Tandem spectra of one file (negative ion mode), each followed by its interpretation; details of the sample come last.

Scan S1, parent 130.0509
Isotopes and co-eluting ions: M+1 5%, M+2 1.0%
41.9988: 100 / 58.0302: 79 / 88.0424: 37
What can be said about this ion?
Ion formula C5H8NO3-; adduct and structure open. (p = 1.00). Observed at 6.7 min.
Annotated peaks: m/z 41.9988 CNO- (C4H8O2 lost) | m/z 58.0302 C2H4NO- (C3H4O2 lost)

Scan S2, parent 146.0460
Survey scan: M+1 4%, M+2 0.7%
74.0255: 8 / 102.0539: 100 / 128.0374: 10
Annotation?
Ion formula C5H8NO4-; adduct and structure open. A better scan would help confirm this. Observed at 6.7 min.

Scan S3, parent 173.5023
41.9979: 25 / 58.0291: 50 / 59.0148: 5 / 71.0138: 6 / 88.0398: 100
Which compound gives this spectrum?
No formula scored well. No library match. The spectrum may be mixed. Observed at 6.7 min.

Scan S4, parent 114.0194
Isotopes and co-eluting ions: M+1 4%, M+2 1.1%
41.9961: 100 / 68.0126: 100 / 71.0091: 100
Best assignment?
Tentative composition C4H4NO3-. Much of the strong signal is not assigned to this ion. Observed at 6.7 min.

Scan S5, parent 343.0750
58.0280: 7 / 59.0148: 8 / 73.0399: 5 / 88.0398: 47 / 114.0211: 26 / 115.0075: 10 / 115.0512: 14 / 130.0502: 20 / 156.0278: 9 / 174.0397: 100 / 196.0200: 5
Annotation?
Tentative composition C11H16N2NaO9-. Another ion of the same compound would help confirm this. (p = 0.71). Observed at 6.7 min.
Annotated peaks: m/z 59.0148 C2H3O2- | m/z 73.0399 C2H5N2O- | m/z 88.0398 C3H6NO2- | m/z 114.0211 C4H4NO3- | m/z 115.0512 C4H7N2O2- | m/z 130.0502 C5H8NO3- | m/z 156.0278 C4H7NNaO4-

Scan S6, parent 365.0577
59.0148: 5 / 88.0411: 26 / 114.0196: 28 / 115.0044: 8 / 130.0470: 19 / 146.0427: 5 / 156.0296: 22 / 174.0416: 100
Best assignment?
Small ions: 115.0044 C4H3O4-, 114.0196 C4H4NO3-, 88.0411 C3H6NO2-. No formula scored well. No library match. Observed at 6.7 min.

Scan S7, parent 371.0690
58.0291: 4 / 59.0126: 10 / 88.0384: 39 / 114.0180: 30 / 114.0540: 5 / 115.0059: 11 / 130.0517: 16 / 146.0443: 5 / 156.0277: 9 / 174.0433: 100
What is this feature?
Tentatively PyroGlu-Glu, O=C(O)CCC(NC(=O)C1CCC(=O)N1)C(=O)O or a related isomer (C10H14N2O6, [M+CF3COO]-). Likely class: Carboxylic acids and derivatives. Another ion of the same compound would help confirm this. (p = 0.54). Observed at 6.7 min.
Annotated peaks: m/z 58.0291 C2H4NO- | m/z 59.0126 C2H3O2- | m/z 114.0180 C2H3F3NO- | m/z 114.0540 C3H7F3N- | m/z 115.0059 CH4FO5- | m/z 130.0517 C5H8NO3- | m/z 146.0443 C3H7F3NO2-

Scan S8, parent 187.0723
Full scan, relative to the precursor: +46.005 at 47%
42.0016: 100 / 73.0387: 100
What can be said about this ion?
Ion formula C7H11N2O4-; adduct and structure open. A better scan would help confirm this. Much of the strong signal is not assigned to this ion. Observed at 6.7 min.

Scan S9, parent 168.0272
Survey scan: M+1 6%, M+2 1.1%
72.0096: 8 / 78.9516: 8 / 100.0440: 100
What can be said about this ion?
Ion formula C5H7NNaO4-; adduct and structure open. Another ion of the same compound would help confirm this. Much of the strong signal is not assigned to this ion. Observed at 6.7 min.

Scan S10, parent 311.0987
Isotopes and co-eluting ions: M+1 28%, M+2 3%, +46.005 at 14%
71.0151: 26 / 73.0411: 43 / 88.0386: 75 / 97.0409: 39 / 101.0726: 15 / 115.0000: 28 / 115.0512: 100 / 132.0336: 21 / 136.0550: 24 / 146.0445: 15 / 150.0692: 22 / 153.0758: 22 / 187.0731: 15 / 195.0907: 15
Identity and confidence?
Small ions: 101.0726 C4H9N2O-, 97.0409 C4H5N2O-, 73.0411 C2H5N2O-, 71.0151 C3H3O2-. No formula scored well. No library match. Observed at 6.7 min.

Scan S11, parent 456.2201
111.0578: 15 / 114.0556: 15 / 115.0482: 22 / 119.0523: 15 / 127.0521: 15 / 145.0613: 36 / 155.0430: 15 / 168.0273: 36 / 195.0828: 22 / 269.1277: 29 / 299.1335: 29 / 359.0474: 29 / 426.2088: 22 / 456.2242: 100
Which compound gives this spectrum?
Mass differences fit CH2O to 426.2088. No formula scored well. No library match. Observed at 6.7 min.

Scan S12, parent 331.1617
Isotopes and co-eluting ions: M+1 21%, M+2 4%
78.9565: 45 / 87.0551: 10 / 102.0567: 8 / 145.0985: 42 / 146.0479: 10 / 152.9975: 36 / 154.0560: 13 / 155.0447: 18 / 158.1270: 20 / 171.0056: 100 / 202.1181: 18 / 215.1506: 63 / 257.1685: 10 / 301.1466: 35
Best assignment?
C13H23N4O6-; most likely C13H24N4O6 as [M-H]-. No structure assigned. Likely class: Polypeptides. (p = 0.80). Observed at 6.8 min.
Candidates for C13H24N4O6 [M-H]-, with the chance of each: CC(=O)NCC(=O)NC(CO)C(=O)NC(CCCCN)C(=O)O (in silico): 5% | CC(=O)NC(CO)C(=O)NCC(=O)NC(CCCCN)C(=O)O (in silico): 5% | something else: 90%
Annotated peaks: m/z 87.0551 C3H7N2O- | m/z 102.0567 C4H8NO2- | m/z 145.0985 C6H13N2O2- | m/z 155.0447 C6H7N2O3- | m/z 171.0056 C5H3N2O5- | m/z 202.1181 C8H16N3O3- | m/z 215.1506 C9H19N4O2-

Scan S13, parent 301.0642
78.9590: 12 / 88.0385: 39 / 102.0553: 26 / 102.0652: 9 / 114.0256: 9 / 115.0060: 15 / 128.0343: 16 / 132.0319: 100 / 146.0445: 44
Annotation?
Tentative composition C9H12F3N2O6-. Another ion of the same compound would help confirm this. (p = 0.57). Observed at 6.8 min.
Annotated peaks: m/z 102.0553 C4H8NO2- | m/z 115.0060 CH4FO5- | m/z 128.0343 C5H6NO3-

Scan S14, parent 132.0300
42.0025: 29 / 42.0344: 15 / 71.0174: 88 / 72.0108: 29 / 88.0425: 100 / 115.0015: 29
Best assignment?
Ion formula C4H6NO4-; adduct and structure open. A better scan would help confirm this. Much of the strong signal is not assigned to this ion. Observed at 6.8 min.

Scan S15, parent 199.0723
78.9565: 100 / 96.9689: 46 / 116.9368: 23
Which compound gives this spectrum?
Tentative composition C8H11N2O4-. Possibly formed in the source. Much of the strong signal is not assigned to this ion. The spectrum may be mixed. Observed at 6.8 min.

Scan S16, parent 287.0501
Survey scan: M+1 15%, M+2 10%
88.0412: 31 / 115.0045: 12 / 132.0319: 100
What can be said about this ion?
Small ions: 115.0045 C4H3O4-, 88.0412 C3H6NO2-. Formula candidates: C10H11N2O8- (score 0.25, explains 91%). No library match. Observed at 6.8 min.

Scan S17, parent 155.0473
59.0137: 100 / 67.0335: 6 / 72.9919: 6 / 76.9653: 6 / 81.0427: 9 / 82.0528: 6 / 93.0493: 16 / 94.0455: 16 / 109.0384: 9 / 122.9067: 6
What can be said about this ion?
Formula candidates: C6H7N2O3- (score 0.72, explains 47%); C4H12O4P- (score 0.16, explains 33%). Under C6H7N2O3-: main product ions: 72.9919 C2HO3-, 59.0137 C2H3O2-. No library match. Observed at 6.8 min.

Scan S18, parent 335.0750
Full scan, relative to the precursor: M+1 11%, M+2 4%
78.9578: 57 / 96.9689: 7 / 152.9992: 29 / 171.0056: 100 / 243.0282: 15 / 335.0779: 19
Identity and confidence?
C9H20O11P-; most likely C9H21O11P as [M-H]-. No structure assigned. (p = 0.90). Observed at 6.8 min.
Candidates for C9H21O11P [M-H]-, with the chance of each: O=P(O)(OCC(O)CO)OCC(O)C(O)C(O)C(O)CO (in silico): 16% | something else: 84%
Annotated peaks: m/z 78.9578 O3P- | m/z 96.9689 H2O4P- | m/z 171.0056 C3H8O6P- | m/z 243.0282 C6H12O8P- (C3H8O3 lost) | m/z 335.0779 C9H20O11P- (precursor)

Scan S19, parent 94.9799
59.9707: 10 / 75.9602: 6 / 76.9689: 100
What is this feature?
Tentative composition CH3O3S-. (p = 0.72). Observed at 6.8 min.
Candidates for CH4O3S [M-H]-, with the chance of each: Methanesulfonic acid, CS(=O)(=O)O: 5% | C=S(=O)(O)O: 5% | something else: 90%
Annotated peaks: m/z 76.9689 CHO2S- (H2O lost)

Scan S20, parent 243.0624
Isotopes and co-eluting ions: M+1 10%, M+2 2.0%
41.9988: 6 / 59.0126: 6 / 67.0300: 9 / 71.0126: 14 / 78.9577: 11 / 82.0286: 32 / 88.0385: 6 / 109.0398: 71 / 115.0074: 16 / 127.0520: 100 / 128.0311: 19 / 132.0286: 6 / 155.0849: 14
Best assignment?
[M-H]- of C9H12N2O6; probably PyroGlu-Asp, O=C(O)CC(NC(=O)C1CCC(=O)N1)C(=O)O or a near isomer. Likely class: Peptidomimetics. (p = 0.72). Observed at 6.8 min.
Candidates for C9H12N2O6 [M-H]-, with the chance of each: PyroGlu-Asp, O=C(O)CC(NC(=O)C1CCC(=O)N1)C(=O)O: 72% | something else: 28%
Annotated peaks: m/z 41.9988 CNO- | m/z 59.0126 C2H3O2- | m/z 67.0300 C3H3N2- | m/z 71.0126 C3H3O2- | m/z 82.0286 C4H4NO- | m/z 109.0398 C5H5N2O- | m/z 127.0520 C5H7N2O2-

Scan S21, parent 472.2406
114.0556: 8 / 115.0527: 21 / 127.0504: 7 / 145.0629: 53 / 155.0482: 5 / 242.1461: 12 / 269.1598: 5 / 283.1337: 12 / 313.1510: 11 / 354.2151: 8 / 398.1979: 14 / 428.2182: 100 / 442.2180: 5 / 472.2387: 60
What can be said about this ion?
Tentative composition C20H34N5O8-. The call may need more than this one scan. (p = 0.81). Observed at 6.8 min.
Annotated peaks: m/z 114.0556 C5H8NO2- | m/z 115.0527 C4H7N2O2- | m/z 127.0504 C5H7N2O2- | m/z 145.0629 C5H9N2O3- | m/z 242.1461 C6H20N5O5- | m/z 313.1510 C13H21N4O5- | m/z 428.2182 C18H30N5O7- (C2H4O lost) | m/z 472.2387 C20H34N5O8- (precursor)

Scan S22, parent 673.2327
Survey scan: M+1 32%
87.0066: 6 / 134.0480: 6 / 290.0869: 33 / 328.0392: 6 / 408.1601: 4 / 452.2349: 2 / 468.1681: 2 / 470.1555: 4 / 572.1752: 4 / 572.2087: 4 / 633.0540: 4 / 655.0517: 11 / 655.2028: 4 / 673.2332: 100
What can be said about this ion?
Tentative composition C25H41N2O19-. (p = 0.60). Observed at 6.8 min.
Candidates for C25H42N2O19 [M-H]-, with the chance of each: Adgggg, CC(=O)NC1C(O)CC(OC2C(O)C(CO)OC(OC3C(O)C(CO)OC(O)C3NC(C)=O)C2O)(C(=O)O)OC1C(O)C(O)CO: 19% | 3'-SLN, CC(=O)NC1C(O)OC(CO)C(OC2OC(CO)C(O)C(OC3(C(=O)O)CC(O)C(NC(C)=O)C(C(O)C(O)CO)O3)C2O)C1O: 4% | CC(=O)NC1C(O)OC(CO)C(OC2OC(COC3(C(=O)O)CC(O)C(N)C(C(O)C(O)COC(C)=O)O3)C(O)C(O)C2O)C1O: 3% | something else: 74%
Annotated peaks: m/z 290.0869 C11H16NO8- | m/z 470.1555 C17H28NO14- | m/z 673.2332 C25H41N2O19- (precursor)

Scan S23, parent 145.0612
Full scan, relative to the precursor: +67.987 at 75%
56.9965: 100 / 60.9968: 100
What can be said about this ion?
Tentative composition C5H9N2O3-. A better scan would help confirm this. Much of the strong signal is not assigned to this ion. Observed at 6.8 min.

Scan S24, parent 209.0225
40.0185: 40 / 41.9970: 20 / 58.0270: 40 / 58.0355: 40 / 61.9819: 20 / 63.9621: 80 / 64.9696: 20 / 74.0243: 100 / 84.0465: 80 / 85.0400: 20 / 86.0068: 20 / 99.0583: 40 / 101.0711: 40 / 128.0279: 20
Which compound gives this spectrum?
Small ions: 101.0711 C4H9N2O-, 85.0400 C3H5N2O-, 74.0243 C2H4NO2-, 40.0185 C2H2N-. Commonly read as 74.0243 (glycinate), though other structures fit. No formula scored well. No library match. Observed at 6.8 min.

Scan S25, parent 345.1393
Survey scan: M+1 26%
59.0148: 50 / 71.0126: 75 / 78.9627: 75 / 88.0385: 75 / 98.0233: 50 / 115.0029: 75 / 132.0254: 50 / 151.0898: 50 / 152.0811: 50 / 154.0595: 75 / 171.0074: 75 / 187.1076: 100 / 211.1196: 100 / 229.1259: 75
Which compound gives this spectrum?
Small ions: 115.0029 C4H3O4-, 71.0126 C3H3O2-, 59.0148 C2H3O2-. No formula scored well. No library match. Observed at 6.8 min.

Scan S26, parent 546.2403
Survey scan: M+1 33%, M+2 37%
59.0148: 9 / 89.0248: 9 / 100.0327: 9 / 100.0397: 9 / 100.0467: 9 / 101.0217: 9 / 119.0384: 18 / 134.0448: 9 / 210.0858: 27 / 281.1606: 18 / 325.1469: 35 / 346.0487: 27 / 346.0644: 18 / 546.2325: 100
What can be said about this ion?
Small ions: 89.0248 C3H5O3-, 59.0148 C2H3O2-. Commonly read as 89.0248 (lactate), though other structures fit. No formula scored well. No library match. Observed at 6.8 min.

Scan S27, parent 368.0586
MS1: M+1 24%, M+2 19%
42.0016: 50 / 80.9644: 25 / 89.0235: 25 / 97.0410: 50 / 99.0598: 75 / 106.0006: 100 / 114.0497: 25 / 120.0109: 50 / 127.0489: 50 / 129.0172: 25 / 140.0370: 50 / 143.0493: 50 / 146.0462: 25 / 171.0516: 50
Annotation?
Small ions: 97.0410 C4H5N2O-, 89.0235 C3H5O3-. Commonly read as 89.0235 (lactate), though other structures fit. No formula scored well. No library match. Observed at 6.8 min.

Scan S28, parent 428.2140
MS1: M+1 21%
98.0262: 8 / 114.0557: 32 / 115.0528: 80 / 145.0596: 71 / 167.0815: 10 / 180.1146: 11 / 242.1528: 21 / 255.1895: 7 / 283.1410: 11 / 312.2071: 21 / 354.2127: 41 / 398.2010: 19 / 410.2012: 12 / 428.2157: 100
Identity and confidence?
C18H30N5O7-; most likely C18H31N5O7 as [M-H]-. No structure assigned. A better scan would help confirm this. (p = 0.87). Observed at 6.8 min.
Annotated peaks: m/z 114.0557 C5H8NO2- | m/z 167.0815 C8H11N2O2- | m/z 180.1146 C9H14N3O- | m/z 283.1410 C12H19N4O4- | m/z 354.2127 C16H28N5O4- (C2H2O3 lost) | m/z 398.2010 C17H28N5O6- (CH2O lost) | m/z 410.2012 C18H28N5O6- (H2O lost) | m/z 428.2157 C18H30N5O7- (precursor)

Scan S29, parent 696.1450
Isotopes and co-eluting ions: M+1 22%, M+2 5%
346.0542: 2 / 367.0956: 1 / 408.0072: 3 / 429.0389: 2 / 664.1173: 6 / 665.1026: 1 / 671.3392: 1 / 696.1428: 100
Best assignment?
Mass differences fit CH5N to 665.1026, CH4O to 664.1173. Formula candidates: C29H30NO19- (score 0.35, explains 92%); C40H27NO9P- (score 0.23, explains 92%). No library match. Observed at 6.8 min.

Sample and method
Organism: Homo sapiens
MS platform: ABI Sciex 6600 TripleTOF
Study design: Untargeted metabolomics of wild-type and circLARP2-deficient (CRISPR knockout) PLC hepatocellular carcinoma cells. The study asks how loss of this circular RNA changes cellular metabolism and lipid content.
Sample metadata: material: Cultured cells; strain: PLC/PRF/5 (PLC) hepatocellular carcinoma cell line; genotype: circLARP2 knockout; chromatography: HILIC; ACQUITY UPLC BEH Amide (100 x 2.1mm,1.7um)
Data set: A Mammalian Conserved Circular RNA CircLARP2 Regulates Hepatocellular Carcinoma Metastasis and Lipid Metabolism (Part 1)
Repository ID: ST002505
